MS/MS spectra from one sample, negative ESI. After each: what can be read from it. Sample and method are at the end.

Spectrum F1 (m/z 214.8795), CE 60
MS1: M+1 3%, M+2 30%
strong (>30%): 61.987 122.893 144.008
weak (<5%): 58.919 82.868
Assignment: Reads as inorganic or metal-containing ion. This scan alone may not settle the call. Confidence 0.74. Retention 7.8 min.

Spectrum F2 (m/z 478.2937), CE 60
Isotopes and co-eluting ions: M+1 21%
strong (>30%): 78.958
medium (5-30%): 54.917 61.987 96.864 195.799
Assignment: Ion formula probably C23H45NO7P-. This scan alone may not settle the call. Retention 7.8 min.

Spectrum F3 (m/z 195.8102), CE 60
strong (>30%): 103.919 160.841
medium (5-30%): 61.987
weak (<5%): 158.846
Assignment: Reads as inorganic or metal-containing ion. This scan alone may not settle the call. Confidence 0.78. The spectrum may be mixed. Retention 7.9 min.

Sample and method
Sample origin: Rattus norvegicus
Instrument: Thermo Q Exactive Orbitrap
Time: 2 weeks
Health: CCl4-induced liver fibrosis
Material: feces
Treatment: normal saline (CCl4 model control)
Sample: chromatography: Reversed phase; ACQUITY UPLC HSS T3 (100 x 2.1mm, 1.8um); sample source: normal saline
Dataset: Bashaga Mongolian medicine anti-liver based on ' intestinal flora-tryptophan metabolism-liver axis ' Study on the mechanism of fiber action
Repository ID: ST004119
